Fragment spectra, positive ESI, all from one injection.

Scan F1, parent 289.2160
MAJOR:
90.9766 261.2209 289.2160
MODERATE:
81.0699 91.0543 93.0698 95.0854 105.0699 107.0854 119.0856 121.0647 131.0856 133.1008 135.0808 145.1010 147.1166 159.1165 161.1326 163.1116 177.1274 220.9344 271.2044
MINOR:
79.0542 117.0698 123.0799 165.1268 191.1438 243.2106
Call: The ion is C19H29O2+. (p = 1.00). Observed at 4.9 min.
Peak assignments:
  289.2160 C19H29O2+ precursor
  271.2044 C19H27O+ loss of H2O
  261.2209 C18H29O+ loss of CO
  243.2106 C18H27+ loss of CH2O2
  191.1438 C13H19O+ loss of C6H10O
  177.1274 C12H17O+ loss of C7H12O
  165.1268 C11H17O+ loss of C8H12O
  163.1116 C11H15O+ loss of C8H14O
  161.1326 C12H17+ loss of C7H12O2
  159.1165 C12H15+ loss of C7H14O2
  147.1166 C11H15+ loss of C8H14O2
  145.1010 C11H13+ loss of C8H16O2
  135.0808 C9H11O+ loss of C10H18O
  133.1008 C10H13+ loss of C9H16O2
  131.0856 C10H11+ loss of C9H18O2
  123.0799 C8H11O+ loss of C11H18O
  121.0647 C8H9O+ loss of C11H20O
  119.0856 C9H11+ loss of C10H18O2
  117.0698 C9H9+ loss of C10H20O2
  107.0854 C8H11+ loss of C11H18O2
  105.0699 C8H9+ loss of C11H20O2
  95.0854 C7H11+ loss of C12H18O2
  93.0698 C7H9+ loss of C12H20O2
  91.0543 C7H7+ loss of C12H22O2
  81.0699 C6H9+
  79.0542 C6H7+

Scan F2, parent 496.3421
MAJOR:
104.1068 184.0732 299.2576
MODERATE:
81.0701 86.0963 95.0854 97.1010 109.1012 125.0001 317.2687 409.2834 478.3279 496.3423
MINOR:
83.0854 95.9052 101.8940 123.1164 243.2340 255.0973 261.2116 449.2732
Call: Tentative composition C24H51NO7P+. This scan alone may not settle the call. (p = 0.85). Observed at 4.9 min.
Peak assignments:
  496.3423 C24H51NO7P+ precursor
  478.3279 C24H49NO6P+ loss of H2O
  317.2687 C18H37O4+ loss of C6H14NO3P
  299.2576 C18H35O3+ loss of C6H16NO4P
  184.0732 C5H15NO4P+
  125.0001 C2H6O4P+
  123.1164 C9H15+
  109.1012 C8H13+
  104.1068 C5H14NO+
  97.1010 C7H13+
  95.0854 C7H11+
  86.0963 C5H12N+
  83.0854 C6H11+
  81.0701 C6H9+

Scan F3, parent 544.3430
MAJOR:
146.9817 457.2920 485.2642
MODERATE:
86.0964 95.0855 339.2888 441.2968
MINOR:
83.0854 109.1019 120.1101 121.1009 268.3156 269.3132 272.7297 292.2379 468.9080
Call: Small ions: 95.0855 C7H11+, 86.0964 C5H12N+, 83.0854 C6H11+. Commonly read as 86.0964 (leucine or isoleucine immonium), though other structures fit. Observed at 4.9 min.

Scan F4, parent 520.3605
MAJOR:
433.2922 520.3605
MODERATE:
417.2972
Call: Tentative composition C28H51NNaO6+. This scan alone may not settle the call. (p = 0.72). Observed at 4.9 min.
Peak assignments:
  520.3605 C28H51NNaO6+ precursor
  433.2922 C24H42NaO5+ loss of C4H9NO
  417.2972 C24H42NaO4+ loss of C4H9NO2

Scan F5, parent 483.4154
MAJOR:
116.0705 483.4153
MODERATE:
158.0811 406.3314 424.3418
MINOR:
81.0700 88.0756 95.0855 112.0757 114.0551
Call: Tentative composition C28H55N2O4+. Likely class: Carboxylic acids and derivatives. (p = 0.70). Observed at 5.0 min.
Peak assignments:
  483.4153 C28H55N2O4+ precursor
  424.3418 C25H46NO4+ loss of C3H9N
  406.3314 C25H44NO3+ loss of C3H11NO
  158.0811 C7H12NO3+
  116.0705 C5H10NO2+
  112.0757 C6H10NO+
  95.0855 C7H11+
  88.0756 C4H10NO+
  81.0700 C6H9+

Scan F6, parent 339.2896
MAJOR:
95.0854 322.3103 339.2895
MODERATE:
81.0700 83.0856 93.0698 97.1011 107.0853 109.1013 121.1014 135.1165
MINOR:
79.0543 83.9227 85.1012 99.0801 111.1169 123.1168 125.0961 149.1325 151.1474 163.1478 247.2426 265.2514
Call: The ion is C21H39O3+. Likely class: Glycerolipids. (p = 1.00). Observed at 5.0 min.
Peak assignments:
  339.2895 C21H39O3+ precursor
  265.2514 C18H33O+ loss of C3H6O2
  247.2426 C18H31+ loss of C3H8O3
  149.1325 C11H17+ loss of C10H22O3
  135.1165 C10H15+
  125.0961 C8H13O+
  123.1168 C9H15+
  121.1014 C9H13+
  111.1169 C8H15+
  109.1013 C8H13+
  107.0853 C8H11+
  97.1011 C7H13+
  95.0854 C7H11+
  93.0698 C7H9+
  85.1012 C6H13+
  83.0856 C6H11+
  81.0700 C6H9+
  79.0543 C6H7+

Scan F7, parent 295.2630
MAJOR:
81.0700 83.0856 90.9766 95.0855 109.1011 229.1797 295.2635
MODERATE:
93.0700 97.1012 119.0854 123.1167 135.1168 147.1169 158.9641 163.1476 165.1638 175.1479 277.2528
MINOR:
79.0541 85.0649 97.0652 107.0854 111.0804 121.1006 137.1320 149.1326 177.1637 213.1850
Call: Likely formula C19H34O2 ([M+H]+, ion C19H35O2+). (p = 0.71). Observed at 5.0 min.
Peak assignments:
  295.2635 C19H35O2+ precursor
  277.2528 C19H33O+ loss of H2O
  213.1850 C13H25O2+ loss of C6H10
  177.1637 C13H21+ loss of C6H14O2
  165.1638 C12H21+ loss of C7H14O2
  163.1476 C12H19+ loss of C7H16O2
  149.1326 C11H17+ loss of C8H18O2
  147.1169 C11H15+ loss of C8H20O2
  137.1320 C10H17+ loss of C9H18O2
  135.1168 C10H15+ loss of C9H20O2
  123.1167 C9H15+ loss of C10H20O2
  121.1006 C9H13+ loss of C10H22O2
  119.0854 C9H11+ loss of C10H24O2
  111.0804 C7H11O+ loss of C12H24O
  109.1011 C8H13+ loss of C11H22O2
  107.0854 C8H11+ loss of C11H24O2
  97.1012 C7H13+ loss of C12H22O2
  97.0652 C6H9O+ loss of C13H26O
  95.0855 C7H11+
  93.0700 C7H9+
  85.0649 C5H9O+
  83.0856 C6H11+
  81.0700 C6H9+
  79.0541 C6H7+

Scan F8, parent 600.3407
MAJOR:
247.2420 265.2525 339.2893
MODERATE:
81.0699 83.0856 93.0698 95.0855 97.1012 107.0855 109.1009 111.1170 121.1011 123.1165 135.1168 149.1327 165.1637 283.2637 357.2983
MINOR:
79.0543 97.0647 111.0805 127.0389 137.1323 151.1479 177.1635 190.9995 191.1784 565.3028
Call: A weak lead: SQMG 18:1, C27H50O11S, [M+NH4]+. (p = 0.57). Observed at 5.0 min.
Peak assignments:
  565.3028 C27H49O10S+ loss of H2O + NH3
  357.2983 C21H41O4+
  339.2893 C21H39O3+
  283.2637 C18H35O2+
  265.2525 C18H33O+
  247.2420 C18H31+
  191.1784 C14H23+
  177.1635 C13H21+
  165.1637 C12H21+
  151.1479 C11H19+
  149.1327 C11H17+
  135.1168 C10H15+
  127.0389 C6H7O3+
  123.1165 C9H15+
  121.1011 C9H13+
  111.1170 C8H15+
  111.0805 C7H11O+
  109.1009 C8H13+
  107.0855 C8H11+
  97.1012 C7H13+
  97.0647 C6H9O+
  95.0855 C7H11+
  93.0698 C7H9+
  83.0856 C6H11+
  81.0699 C6H9+

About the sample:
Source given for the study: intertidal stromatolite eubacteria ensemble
Acquired on: Q Exactive
Preparation in this study: Dried or wet substrate cores extracted with 100% methanol; reverse-phase C18 LC-MS/MS on Q Exactive, positive ESI.
Extract: methanol (100%)
Material: stromatolite substrate core
Time: day 2
Core depth: top
Method: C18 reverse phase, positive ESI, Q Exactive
Setting: Middle of pool
Project: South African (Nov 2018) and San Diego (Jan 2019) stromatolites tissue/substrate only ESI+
